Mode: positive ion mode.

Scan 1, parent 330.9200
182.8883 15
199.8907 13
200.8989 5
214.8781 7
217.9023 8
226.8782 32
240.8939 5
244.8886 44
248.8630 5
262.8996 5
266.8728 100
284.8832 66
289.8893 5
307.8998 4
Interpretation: Likely inorganic or metal-containing ion. Retention time: 7.8 min.

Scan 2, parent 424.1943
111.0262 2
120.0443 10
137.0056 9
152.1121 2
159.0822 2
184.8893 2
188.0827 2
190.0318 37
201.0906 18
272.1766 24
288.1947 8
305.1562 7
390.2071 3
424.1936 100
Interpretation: Candidate ion formulas, none certain: C25H30NO3S+ 0.88. Under C25H30NO3S+: peaks explained: 390.2071 C25H28NO3+, 305.1562 C18H25O2S+, 288.1947 C18H26NO2+, 201.0906 C13H13O2+, 190.0318 C10H8NOS+, 137.0056 C7H5OS+, 120.0443 C7H6NO+, 111.0262 C6H7S+. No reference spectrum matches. Retention time: 7.7 min.

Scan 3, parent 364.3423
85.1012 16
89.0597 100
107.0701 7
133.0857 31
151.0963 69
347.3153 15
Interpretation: [M+NH4]+ of C20H42O4; a weak lead is 2-[2-(2-tetradecoxyethoxy)ethoxy]ethanol, CCCCCCCCCCCCCCOCCOCCOCCO or something close to it. Retention time: 5.7 min.
Peak formulas, by exact mass: 347.3153 C20H43O4+; 151.0963 C6H15O4+; 107.0701 C4H11O3+; 85.1012 C6H13+
Ranked candidates for C20H42O4 [M+NH4]+: 2-[2-(2-tetradecoxyethoxy)ethoxy]ethanol, CCCCCCCCCCCCCCOCCOCCOCCO 0.61; something else 0.39

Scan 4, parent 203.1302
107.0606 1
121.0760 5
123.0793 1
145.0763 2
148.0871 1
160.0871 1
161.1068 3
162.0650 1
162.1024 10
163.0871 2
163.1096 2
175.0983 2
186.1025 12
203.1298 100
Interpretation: Ion formula probably C11H15N4+. Retention time: 7.7 min.
Peak formulas, by exact mass: 203.1298 precursor; 186.1025 C11H12N3+; 175.0983 C9H11N4+; 163.1096 C9H13N3+•; 162.1024 C9H12N3+; 161.1068 C10H13N2+; 160.0871 C9H10N3+; 148.0871 C8H10N3+; 145.0763 C9H9N2+; 121.0760 C7H9N2+; 107.0606 C6H7N2+

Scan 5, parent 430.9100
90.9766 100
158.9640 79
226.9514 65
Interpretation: Likely inorganic or metal-containing ion. Retention time: 7.7 min.

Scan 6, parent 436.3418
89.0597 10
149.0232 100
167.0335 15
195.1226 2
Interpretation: C26H46NO4+; most likely C26H42O4 as [M+NH4]+. No structure assigned. Retention time: 5.9 min.
Peak formulas, by exact mass: 167.0335 C8H7O4+; 149.0232 C8H5O3+
Ranked candidates for C26H42O4 [M+NH4]+: Dinonyl phthalate, CCCCCCCCCOC(=O)c1ccccc1C(=O)OCCCCCCCCC 0.10; dinonan-2-yl benzene-1,3-dicarboxylate, CCCCCCCC(C)OC(=O)c1cccc(C(=O)OC(C)CCCCCCC)c1 0.03; Di(2,6-dimethyl-4-heptyl) phthalate, CC(C)CC(CC(C)C)OC(=O)c1ccccc1C(=O)OC(CC(C)C)CC(C)C 0.03; something else 0.84

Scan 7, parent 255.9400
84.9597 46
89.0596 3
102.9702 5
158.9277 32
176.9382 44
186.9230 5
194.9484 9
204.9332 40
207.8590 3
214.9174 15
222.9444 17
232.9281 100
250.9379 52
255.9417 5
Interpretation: Likely inorganic or metal-containing ion. Retention time: 7.8 min.

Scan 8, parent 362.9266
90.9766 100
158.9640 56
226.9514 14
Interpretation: Likely salt cluster ion: C5H5O10Na6+. Retention time: 7.7 min.

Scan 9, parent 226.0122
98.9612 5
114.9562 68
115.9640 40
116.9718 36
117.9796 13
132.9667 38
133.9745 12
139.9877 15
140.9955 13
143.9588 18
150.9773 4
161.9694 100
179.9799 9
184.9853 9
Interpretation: Likely inorganic or metal-containing ion. Retention time: 7.7 min.

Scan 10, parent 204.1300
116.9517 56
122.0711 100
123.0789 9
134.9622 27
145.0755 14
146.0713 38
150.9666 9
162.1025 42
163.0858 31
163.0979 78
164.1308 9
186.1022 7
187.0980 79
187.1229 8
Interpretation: No formula scored well. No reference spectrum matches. Retention time: 7.7 min.

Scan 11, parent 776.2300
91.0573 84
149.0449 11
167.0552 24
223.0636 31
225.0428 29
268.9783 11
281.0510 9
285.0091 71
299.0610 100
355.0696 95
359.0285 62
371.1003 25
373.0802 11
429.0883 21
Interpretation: Likely siloxane background ion. Retention time: 6.2 min.

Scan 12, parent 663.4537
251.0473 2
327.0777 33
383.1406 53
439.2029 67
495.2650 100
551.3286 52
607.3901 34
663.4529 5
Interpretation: Likely Tris(2,4-di-tert-butylphenyl)phosphate, CC(C)(C)c1ccc(OP(=O)(Oc2ccc(C(C)(C)C)cc2C(C)(C)C)Oc2ccc(C(C)(C)C)cc2C(C)(C)C)c(C(C)(C)C)c1 (C42H63O4P, [M+H]+). Retention time: 7.5 min.
Peak formulas, by exact mass: 663.4529 precursor; 607.3901 C38H56O4P+; 551.3286 C34H48O4P+; 495.2650 C30H40O4P+; 439.2029 C26H32O4P+; 383.1406 C22H24O4P+; 327.0777 C18H16O4P+
Ranked candidates for C42H63O4P [M+H]+: Tris(2,4-di-tert-butylphenyl)phosphate, CC(C)(C)c1ccc(OP(=O)(Oc2ccc(C(C)(C)C)cc2C(C)(C)C)Oc2ccc(C(C)(C)C)cc2C(C)(C)C)c(C(C)(C)C)c1 0.76; tris(3,5-ditert-butylphenyl) phosphate, CC(C)(C)c1cc(OP(=O)(Oc2cc(C(C)(C)C)cc(C(C)(C)C)c2)Oc2cc(C(C)(C)C)cc(C(C)(C)C)c2)cc(C(C)(C)C)c1 0.04; something else 0.20

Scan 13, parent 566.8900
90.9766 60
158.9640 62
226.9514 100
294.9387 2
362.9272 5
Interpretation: Likely inorganic or metal-containing ion. Retention time: 7.7 min.

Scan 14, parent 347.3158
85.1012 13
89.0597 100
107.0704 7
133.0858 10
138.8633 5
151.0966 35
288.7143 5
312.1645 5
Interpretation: Likely 2-[2-(2-tetradecoxyethoxy)ethoxy]ethanol, CCCCCCCCCCCCCCOCCOCCOCCO or a close isomer (C20H42O4, [M+H]+). Retention time: 5.7 min.
Peak formulas, by exact mass: 151.0966 C6H15O4+; 107.0704 C4H11O3+; 85.1012 C6H13+
Ranked candidates for C20H42O4 [M+H]+: 2-[2-(2-tetradecoxyethoxy)ethoxy]ethanol, CCCCCCCCCCCCCCOCCOCCOCCO 0.72; something else 0.28

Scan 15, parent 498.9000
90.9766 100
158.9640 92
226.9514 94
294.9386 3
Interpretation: Likely salt cluster ion: C7H3O10F6Na6+. Retention time: 7.7 min.

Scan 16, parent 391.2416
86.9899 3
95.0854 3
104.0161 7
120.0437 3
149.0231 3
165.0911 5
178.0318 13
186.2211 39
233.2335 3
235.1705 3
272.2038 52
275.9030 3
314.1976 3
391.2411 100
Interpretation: Low-mass fragments fit 95.0854 C7H11+. Candidate ion formulas, none certain: C22H35N2O2S+ 0.34. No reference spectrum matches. Retention time: 5.8 min.

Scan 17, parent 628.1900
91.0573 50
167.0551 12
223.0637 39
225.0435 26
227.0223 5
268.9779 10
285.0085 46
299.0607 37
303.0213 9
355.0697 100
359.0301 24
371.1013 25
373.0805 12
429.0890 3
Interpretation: Likely siloxane background ion. Retention time: 5.8 min.

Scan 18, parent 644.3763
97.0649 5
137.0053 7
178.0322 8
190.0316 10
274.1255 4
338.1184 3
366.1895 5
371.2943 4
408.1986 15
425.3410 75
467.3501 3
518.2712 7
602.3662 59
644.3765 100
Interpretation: Ion formula probably C40H54NO4S+. Another ion of the same compound would help confirm this. Retention time: 5.8 min.
Peak formulas, by exact mass: 644.3765 precursor; 602.3662 C38H52NO3S+; 518.2712 C32H40NO3S+; 467.3501 C31H47O3+; 425.3410 C29H45O2+; 408.1986 C25H30NO2S+; 371.2943 C25H39O2+; 366.1895 C23H28NOS+; 338.1184 C23H16NO2+; 274.1255 C16H20NOS+; 190.0316 C10H8NOS+; 178.0322 C9H8NOS+; 137.0053 C7H5OS+; 97.0649 C6H9O+

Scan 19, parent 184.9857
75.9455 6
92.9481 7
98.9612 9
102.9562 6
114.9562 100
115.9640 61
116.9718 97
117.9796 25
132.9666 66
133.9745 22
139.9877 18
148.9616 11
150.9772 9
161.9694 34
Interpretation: Likely inorganic or metal-containing ion. Retention time: 7.7 min.

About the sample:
Source: Pseudomonas
MS platform: Q Exactive
Sample: fraction: 14
Project: Fractions Pseudomonas
Tags: Bioactivity guided fractionation
